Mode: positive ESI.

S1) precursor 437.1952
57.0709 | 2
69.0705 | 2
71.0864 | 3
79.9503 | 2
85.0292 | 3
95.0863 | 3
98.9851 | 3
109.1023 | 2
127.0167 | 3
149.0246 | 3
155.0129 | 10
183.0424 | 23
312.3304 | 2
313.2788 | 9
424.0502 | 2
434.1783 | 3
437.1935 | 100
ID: Best ion formula, uncertain: C24H30NaO6+. A better scan would help confirm this. RT 4.8 min.
Assigned peaks: 437.1935 = C24H30NaO6+ precursor | 183.0424 = C10H8NaO2+ | 149.0246 = C8H5O3+ | 127.0167 = C7H4NaO+ | 109.1023 = C8H13+ | 95.0863 = C7H11+ | 85.0292 = C4H5O2+ | 71.0864 = C5H11+ | 69.0705 = C5H9+ | 57.0709 = C4H9+

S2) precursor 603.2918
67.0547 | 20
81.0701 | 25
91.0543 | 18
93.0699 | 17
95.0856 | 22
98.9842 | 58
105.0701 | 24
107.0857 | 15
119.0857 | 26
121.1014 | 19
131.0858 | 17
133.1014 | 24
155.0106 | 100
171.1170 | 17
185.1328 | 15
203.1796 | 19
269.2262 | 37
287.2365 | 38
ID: Best ion formula, uncertain: C29H48O11P+. RT 5.1 min.
Assigned peaks: 287.2365 = C20H31O+ | 269.2262 = C20H29+ | 203.1796 = C15H23+ | 185.1328 = C14H17+ | 171.1170 = C13H15+ | 155.0106 = C3H8O5P+ | 133.1014 = C10H13+ | 131.0858 = C10H11+ | 121.1014 = C9H13+ | 119.0857 = C9H11+ | 107.0857 = C8H11+ | 105.0701 = C8H9+ | 98.9842 = H4O4P+ | 95.0856 = C7H11+ | 93.0699 = C7H9+ | 91.0543 = C7H7+ | 81.0701 = C6H9+ | 67.0547 = C5H7+

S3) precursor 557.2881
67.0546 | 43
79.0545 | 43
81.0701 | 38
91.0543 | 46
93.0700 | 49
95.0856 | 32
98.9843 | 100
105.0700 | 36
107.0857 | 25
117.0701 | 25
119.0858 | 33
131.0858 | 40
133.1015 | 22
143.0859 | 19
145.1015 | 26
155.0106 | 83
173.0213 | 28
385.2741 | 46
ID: A weak lead: LPG 22:6, C28H45O9P, [M+H]+. RT 5.3 min.
Assigned peaks: 173.0213 = C3H10O6P+ | 155.0106 = C3H8O5P+ | 145.1015 = C11H13+ | 143.0859 = C11H11+ | 133.1015 = C10H13+ | 131.0858 = C10H11+ | 119.0858 = C9H11+ | 117.0701 = C9H9+ | 107.0857 = C8H11+ | 105.0700 = C8H9+ | 98.9843 = H4O4P+ | 95.0856 = C7H11+ | 93.0700 = C7H9+ | 91.0543 = C7H7+ | 81.0701 = C6H9+ | 79.0545 = C6H7+ | 67.0546 = C5H7+

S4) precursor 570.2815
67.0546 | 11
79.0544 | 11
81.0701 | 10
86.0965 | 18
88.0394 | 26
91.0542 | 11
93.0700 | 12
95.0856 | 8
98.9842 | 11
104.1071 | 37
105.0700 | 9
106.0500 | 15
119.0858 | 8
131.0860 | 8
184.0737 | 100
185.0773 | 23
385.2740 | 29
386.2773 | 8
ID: A weak lead: LPS 22:6, C28H44NO9P, [M+H]+. A better scan would help confirm this. RT 5.1 min.
Assigned peaks: 184.0737 = C5H15NO4P+ | 131.0860 = C10H11+ | 119.0858 = C9H11+ | 106.0500 = C3H8NO3+ | 105.0700 = C8H9+ | 104.1071 = C5H14NO+ | 98.9842 = H4O4P+ | 95.0856 = C7H11+ | 93.0700 = C7H9+ | 91.0542 = C7H7+ | 88.0394 = C3H6NO2+ | 86.0965 = C5H12N+ | 81.0701 = C6H9+ | 79.0544 = C6H7+ | 67.0546 = C5H7+

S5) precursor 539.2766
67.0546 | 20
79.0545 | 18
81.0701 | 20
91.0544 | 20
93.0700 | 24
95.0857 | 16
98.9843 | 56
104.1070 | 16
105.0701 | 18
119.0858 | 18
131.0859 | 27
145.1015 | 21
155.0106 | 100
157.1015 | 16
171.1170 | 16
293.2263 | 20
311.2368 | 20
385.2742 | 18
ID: A weak lead: LPG 22:6, C28H45O9P, [M+H-H2O]+. Another ion of the same compound would help confirm this. RT 5.3 min.
Assigned peaks: 171.1170 = C13H15+ | 157.1015 = C12H13+ | 155.0106 = C3H8O5P+ | 145.1015 = C11H13+ | 131.0859 = C10H11+ | 119.0858 = C9H11+ | 105.0701 = C8H9+ | 98.9843 = H4O4P+ | 95.0857 = C7H11+ | 93.0700 = C7H9+ | 91.0544 = C7H7+ | 81.0701 = C6H9+ | 79.0545 = C6H7+ | 67.0546 = C5H7+

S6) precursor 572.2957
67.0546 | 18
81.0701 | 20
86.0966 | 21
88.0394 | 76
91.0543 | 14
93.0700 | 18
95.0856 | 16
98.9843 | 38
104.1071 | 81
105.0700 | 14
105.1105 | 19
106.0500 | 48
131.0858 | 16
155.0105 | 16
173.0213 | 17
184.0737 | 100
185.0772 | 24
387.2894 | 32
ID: Probably LPS 22:5, C28H46NO9P, as [M+H]+. RT 5.2 min.
Assigned peaks: 387.2894 = C25H39O3+ | 184.0737 = C5H15NO4P+ | 173.0213 = C3H10O6P+ | 155.0105 = C3H8O5P+ | 131.0858 = C10H11+ | 106.0500 = C3H8NO3+ | 105.0700 = C8H9+ | 104.1071 = C5H14NO+ | 98.9843 = H4O4P+ | 95.0856 = C7H11+ | 93.0700 = C7H9+ | 91.0543 = C7H7+ | 88.0394 = C3H6NO2+ | 86.0966 = C5H12N+ | 81.0701 = C6H9+ | 67.0546 = C5H7+

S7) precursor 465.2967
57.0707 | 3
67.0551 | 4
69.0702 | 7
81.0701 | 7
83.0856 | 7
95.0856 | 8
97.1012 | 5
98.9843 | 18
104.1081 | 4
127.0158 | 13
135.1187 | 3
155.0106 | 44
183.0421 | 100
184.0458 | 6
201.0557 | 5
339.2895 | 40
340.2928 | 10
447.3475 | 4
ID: Tentatively CCCCCCCCC=CCCCCCCCC(=O)OCC(O)COP(=O)(O)OCC or a related isomer (C23H45O7P, [M+H]+). Likely class: Glycerophospholipids. RT 5.0 min.
Structure candidates for C23H45O7P [M+H]+, most likely first: CCCCCCCCC=CCCCCCCCC(=O)OCC(O)COP(=O)(O)OCC 32% | CCCCCCCCC=CCCCCCCCC(=O)OCC(O)COP(=O)(OC)OC 10% | not listed 58%
Assigned peaks: 339.2895 = C21H39O3+ | 183.0421 = C5H12O5P+ | 155.0106 = C3H8O5P+ | 127.0158 = C2H8O4P+ | 98.9843 = H4O4P+ | 97.1012 = C7H13+ | 95.0856 = C7H11+ | 83.0856 = C6H11+ | 81.0701 = C6H9+ | 69.0702 = C5H9+

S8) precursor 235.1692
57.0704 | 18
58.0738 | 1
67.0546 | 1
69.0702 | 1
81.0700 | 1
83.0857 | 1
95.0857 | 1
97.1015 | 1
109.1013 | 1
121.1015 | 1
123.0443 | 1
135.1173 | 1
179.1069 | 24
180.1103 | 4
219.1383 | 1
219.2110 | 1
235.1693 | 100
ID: [M+H]+ of C15H22O2, probably 3,5-Ditert-butyl-4-hydroxybenzaldehyde, CC(C)(C)c1cc(C=O)cc(C(C)(C)C)c1O. RT 5.3 min.
Structure candidates for C15H22O2 [M+H]+, most likely first: 3,5-Ditert-butyl-4-hydroxybenzaldehyde, CC(C)(C)c1cc(C=O)cc(C(C)(C)C)c1O 87% | 3,5-Di-tert-butylsalicylaldehyde, CC(C)(C)c1cc(C=O)c(O)c(C(C)(C)C)c1 6% | not listed 7%
Assigned peaks: 235.1693 = C15H23O2+ precursor | 179.1069 = C11H15O2+ (piece *c1cc(C=O)cc(C(C)(C)C)c1O) | 123.0443 = C7H7O2+ | 57.0704 = C4H9+ (piece *C(C)(C)C)

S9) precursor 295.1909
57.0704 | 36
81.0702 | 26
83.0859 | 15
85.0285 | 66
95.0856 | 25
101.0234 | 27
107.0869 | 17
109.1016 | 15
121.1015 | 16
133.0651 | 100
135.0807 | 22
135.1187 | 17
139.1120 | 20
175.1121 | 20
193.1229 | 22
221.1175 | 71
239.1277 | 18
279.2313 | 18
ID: The ion is C17H27O4+. A better scan would help confirm this. RT 4.9 min.
Assigned peaks: 239.1277 = C13H19O4+ | 221.1175 = C13H17O3+ | 193.1229 = C12H17O2+ | 175.1121 = C12H15O+ | 139.1120 = C9H15O+ | 135.0807 = C9H11O+ | 133.0651 = C9H9O+ | 121.1015 = C9H13+ | 109.1016 = C8H13+ | 101.0234 = C4H5O3+ | 95.0856 = C7H11+ | 85.0285 = C4H5O2+ | 83.0859 = C6H11+ | 81.0702 = C6H9+ | 57.0704 = C4H9+

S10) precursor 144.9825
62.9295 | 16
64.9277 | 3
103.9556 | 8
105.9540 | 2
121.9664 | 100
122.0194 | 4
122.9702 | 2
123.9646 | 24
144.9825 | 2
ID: Reads as inorganic or metal-containing ion. RT 5.1 min.

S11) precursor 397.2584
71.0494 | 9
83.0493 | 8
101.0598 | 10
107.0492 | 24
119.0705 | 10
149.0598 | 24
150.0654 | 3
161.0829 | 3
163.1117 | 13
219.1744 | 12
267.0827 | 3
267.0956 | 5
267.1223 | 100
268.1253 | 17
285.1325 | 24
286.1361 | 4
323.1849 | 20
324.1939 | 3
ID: [M+H]+ of C22H36O6, probably CC(C)(C)c1cc(CCC(=O)OCC(CO)(CO)CO)cc(C(C)(C)C)c1O. Likely class: Fatty Acyls. RT 4.7 min.
Structure candidates for C22H36O6 [M+H]+, most likely first: CC(C)(C)c1cc(CCC(=O)OCC(CO)(CO)CO)cc(C(C)(C)C)c1O 71% | CC(C)(C)c1cc(CCC(=O)C(O)C(CO)(CO)CO)cc(C(C)(C)C)c1O 3% | not listed 26%
Assigned peaks: 323.1849 = C18H27O5+ | 285.1325 = C14H21O6+ | 267.1223 = C14H19O5+ | 219.1744 = C15H23O+ (piece *Cc1cc(C(C)(C)C)c(O)c(C(C)(C)C)c1) | 163.1117 = C11H15O+ | 149.0598 = C9H9O2+ | 119.0705 = C5H11O3+ (piece *CC(CO)(CO)CO) | 107.0492 = C7H7O+ hydroxybenzyl | 101.0598 = C5H9O2+ | 83.0493 = C5H7O+ | 71.0494 = C4H7O+

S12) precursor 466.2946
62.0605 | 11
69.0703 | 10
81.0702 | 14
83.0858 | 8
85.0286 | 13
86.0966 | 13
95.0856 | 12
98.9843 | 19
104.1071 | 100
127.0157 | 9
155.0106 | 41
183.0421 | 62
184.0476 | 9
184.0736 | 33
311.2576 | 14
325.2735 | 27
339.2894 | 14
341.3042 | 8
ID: Best ion formula, uncertain: C22H45NO7P+. Likely class: Glycerophospholipids. RT 5.1 min.
Assigned peaks: 341.3042 = C21H41O3+ | 339.2894 = C21H39O3+ | 325.2735 = C20H37O3+ | 311.2576 = C19H35O3+ | 184.0736 = C5H15NO4P+ | 183.0421 = C5H12O5P+ | 155.0106 = C3H8O5P+ | 127.0157 = C2H8O4P+ | 104.1071 = C5H14NO+ | 98.9843 = H4O4P+ | 95.0856 = C7H11+ | 86.0966 = C5H12N+ | 85.0286 = C4H5O2+ | 83.0858 = C6H11+ | 81.0702 = C6H9+ | 69.0703 = C5H9+ | 62.0605 = C2H8NO+

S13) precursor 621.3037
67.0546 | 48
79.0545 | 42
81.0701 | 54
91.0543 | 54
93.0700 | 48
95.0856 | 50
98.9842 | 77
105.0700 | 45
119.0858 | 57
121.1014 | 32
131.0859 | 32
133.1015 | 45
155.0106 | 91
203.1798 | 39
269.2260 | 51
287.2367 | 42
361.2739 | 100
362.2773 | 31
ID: A weak lead: LPI 20:4, C29H49O12P, [M+H]+. RT 5.1 min.
Assigned peaks: 361.2739 = C23H37O3+ | 287.2367 = C20H31O+ | 269.2260 = C20H29+ | 203.1798 = C15H23+ | 155.0106 = C3H8O5P+ | 133.1015 = C10H13+ | 131.0859 = C10H11+ | 121.1014 = C9H13+ | 119.0858 = C9H11+ | 105.0700 = C8H9+ | 98.9842 = H4O4P+ | 95.0856 = C7H11+ | 93.0700 = C7H9+ | 91.0543 = C7H7+ | 81.0701 = C6H9+ | 79.0545 = C6H7+ | 67.0546 = C5H7+

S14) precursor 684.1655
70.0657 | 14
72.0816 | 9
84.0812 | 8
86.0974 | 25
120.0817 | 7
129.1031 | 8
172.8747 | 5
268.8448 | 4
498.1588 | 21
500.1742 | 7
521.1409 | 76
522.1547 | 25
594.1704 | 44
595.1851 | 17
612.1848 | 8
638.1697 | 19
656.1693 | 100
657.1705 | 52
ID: Losses from the precursor: CO to 656.1693. Low-mass fragments fit 129.1031 C6H13N2O+, 120.0817 C8H10N+, 86.0974 C5H12N+, 84.0812 C5H10N+, 72.0816 C4H10N+, 70.0657 C4H8N+. Often a marker: 86.0974 (leucine or isoleucine immonium); isomers are possible. RT 4.7 min.

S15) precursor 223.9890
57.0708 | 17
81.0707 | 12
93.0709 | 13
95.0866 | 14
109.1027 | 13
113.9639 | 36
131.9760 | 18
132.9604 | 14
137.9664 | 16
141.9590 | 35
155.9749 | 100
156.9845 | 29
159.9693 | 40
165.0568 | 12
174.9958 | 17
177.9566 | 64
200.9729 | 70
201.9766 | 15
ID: Reads as inorganic or metal-containing ion. RT 5.0 min.

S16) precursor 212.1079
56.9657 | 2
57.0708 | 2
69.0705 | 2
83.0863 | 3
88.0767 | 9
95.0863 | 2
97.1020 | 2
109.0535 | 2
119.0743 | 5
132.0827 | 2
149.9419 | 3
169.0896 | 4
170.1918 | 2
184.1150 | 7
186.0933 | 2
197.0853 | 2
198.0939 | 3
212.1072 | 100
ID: Low-mass fragments fit 88.0767 C4H10NO+, 57.0708 C4H9+. RT 4.8 min.

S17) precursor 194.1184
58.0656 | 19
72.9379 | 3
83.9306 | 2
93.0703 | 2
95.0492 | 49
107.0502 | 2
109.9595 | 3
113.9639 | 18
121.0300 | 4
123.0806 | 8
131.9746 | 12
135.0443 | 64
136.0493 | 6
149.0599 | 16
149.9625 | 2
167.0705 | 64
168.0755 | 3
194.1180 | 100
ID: Likely formula C11H15NO2 ([M+H]+, ion C11H16NO2+). RT 5.0 min.
Assigned peaks: 194.1180 = C11H16NO2+ precursor | 149.0599 = C9H9O2+ | 135.0443 = C8H7O2+ | 123.0806 = C8H11O+ | 95.0492 = C6H7O+ | 58.0656 = C3H8N+

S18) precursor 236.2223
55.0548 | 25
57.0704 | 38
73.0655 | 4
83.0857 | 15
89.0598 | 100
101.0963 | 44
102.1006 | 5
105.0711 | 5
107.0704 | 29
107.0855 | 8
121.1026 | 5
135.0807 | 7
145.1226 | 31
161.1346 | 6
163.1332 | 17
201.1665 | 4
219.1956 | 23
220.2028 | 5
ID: [M+NH4]+ of C12H26O3, probably 1-[2-(2-butoxyethoxy)ethoxy]butane, CCCCOCCOCCOCCCC. Likely class: Organooxygen compounds. RT 5.0 min.
Structure candidates for C12H26O3 [M+NH4]+, most likely first: 1-[2-(2-butoxyethoxy)ethoxy]butane, CCCCOCCOCCOCCCC 76% | not listed 24%
Assigned peaks: 219.1956 = C12H27O3+ | 163.1332 = C8H19O3+ (piece *OCCOCCOCCCC) | 107.0855 = C8H11+ | 107.0704 = C4H11O3+ | 101.0963 = C6H13O+ (piece *CCOCCCC) | 83.0857 = C6H11+ | 73.0655 = C4H9O+ (piece *OCCCC) | 57.0704 = C4H9+ (piece *CCCC) | 55.0548 = C4H7+

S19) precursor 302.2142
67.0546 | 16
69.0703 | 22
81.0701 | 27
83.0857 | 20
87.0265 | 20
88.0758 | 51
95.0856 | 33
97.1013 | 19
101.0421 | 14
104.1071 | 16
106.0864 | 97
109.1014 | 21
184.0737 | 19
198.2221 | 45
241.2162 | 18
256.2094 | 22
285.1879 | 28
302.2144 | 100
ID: Likely formula C16H31NO2S ([M+H]+, ion C16H32NO2S+). Likely class: Carboxylic acids and derivatives. RT 5.1 min.
Structure candidates for C16H31NO2S [M+H]+, most likely first: 2-dodecyl-1,3-thiazolidine-4-carboxylic acid, CCCCCCCCCCCCC1NC(C(=O)O)CS1 45% | not listed 55%
Assigned peaks: 302.2144 = C16H32NO2S+ precursor | 285.1879 = C16H29O2S+ | 256.2094 = C15H30NS+ | 241.2162 = C15H29O2+ | 198.2221 = C13H28N+ | 109.1014 = C8H13+ | 106.0864 = C4H12NO2+ | 104.1071 = C5H14NO+ | 101.0421 = C5H9S+ | 97.1013 = C7H13+ | 95.0856 = C7H11+ | 88.0758 = C4H10NO+ | 87.0265 = C4H7S+ | 83.0857 = C6H11+ | 81.0701 = C6H9+ | 69.0703 = C5H9+ | 67.0546 = C5H7+

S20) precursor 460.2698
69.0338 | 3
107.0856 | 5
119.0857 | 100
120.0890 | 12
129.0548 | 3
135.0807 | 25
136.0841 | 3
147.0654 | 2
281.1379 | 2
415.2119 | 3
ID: Low-mass fragments fit 119.0857 C9H11+. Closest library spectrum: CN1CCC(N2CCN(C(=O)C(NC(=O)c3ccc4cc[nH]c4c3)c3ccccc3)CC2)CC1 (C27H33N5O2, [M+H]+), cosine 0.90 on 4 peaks; too weak to name it. RT 4.9 min.

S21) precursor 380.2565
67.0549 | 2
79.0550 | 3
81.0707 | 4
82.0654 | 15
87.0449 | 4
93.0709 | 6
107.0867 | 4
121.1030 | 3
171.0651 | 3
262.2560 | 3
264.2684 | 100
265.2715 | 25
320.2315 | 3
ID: Probably SPBP 18:1;O2, C18H38NO5P, as [M+H]+. RT 4.9 min.

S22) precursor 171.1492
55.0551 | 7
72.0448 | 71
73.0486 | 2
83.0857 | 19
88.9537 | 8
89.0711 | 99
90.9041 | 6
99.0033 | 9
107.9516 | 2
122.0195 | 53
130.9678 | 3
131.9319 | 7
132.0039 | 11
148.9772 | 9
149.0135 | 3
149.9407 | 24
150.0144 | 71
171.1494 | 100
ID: [M+H]+ of C9H18N2O; best candidate, uncertain: 3-Cyclohexyl-1,1-dimethylurea, CN(C)C(=O)NC1CCCCC1. A better scan would help confirm this. RT 4.8 min.
Structure candidates for C9H18N2O [M+H]+, most likely first: 3-Cyclohexyl-1,1-dimethylurea, CN(C)C(=O)NC1CCCCC1 58% | not listed 42%
Assigned peaks: 171.1494 = C9H19N2O+ precursor | 89.0711 = C3H9N2O+ | 83.0857 = C6H11+ | 72.0448 = C3H6NO+ | 55.0551 = C4H7+

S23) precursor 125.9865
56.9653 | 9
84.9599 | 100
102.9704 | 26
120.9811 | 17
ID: Reads as calcium adduct ion (CaC3H4NO2+). RT 4.9 min.

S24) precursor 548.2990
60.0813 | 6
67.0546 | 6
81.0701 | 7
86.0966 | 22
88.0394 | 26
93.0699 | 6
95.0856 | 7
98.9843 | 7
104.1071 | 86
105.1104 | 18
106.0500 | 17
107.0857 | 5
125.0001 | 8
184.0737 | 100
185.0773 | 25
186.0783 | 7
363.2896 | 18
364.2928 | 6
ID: A weak lead: LPS 20:3, C26H46NO9P, [M+H]+. RT 5.2 min.
Assigned peaks: 363.2896 = C23H39O3+ | 184.0737 = C5H15NO4P+ | 125.0001 = C2H6O4P+ | 107.0857 = C8H11+ | 106.0500 = C3H8NO3+ | 104.1071 = C5H14NO+ | 98.9843 = H4O4P+ | 95.0856 = C7H11+ | 93.0699 = C7H9+ | 88.0394 = C3H6NO2+ | 86.0966 = C5H12N+ | 81.0701 = C6H9+ | 67.0546 = C5H7+ | 60.0813 = C3H10N+

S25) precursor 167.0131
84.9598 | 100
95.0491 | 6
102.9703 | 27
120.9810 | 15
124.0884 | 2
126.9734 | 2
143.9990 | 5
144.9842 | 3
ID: Reads as inorganic or metal-containing ion. RT 5.0 min.

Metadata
Sample origin: Mus musculus
Instrument: Q-Exactive
Preparation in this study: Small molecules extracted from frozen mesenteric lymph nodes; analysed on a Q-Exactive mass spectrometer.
Genotype: LDLR knockout
Medium: high-fat diet
Material: mesenteric lymph node
Dataset: Mouse Mesenteric Lymph Node Metabolites
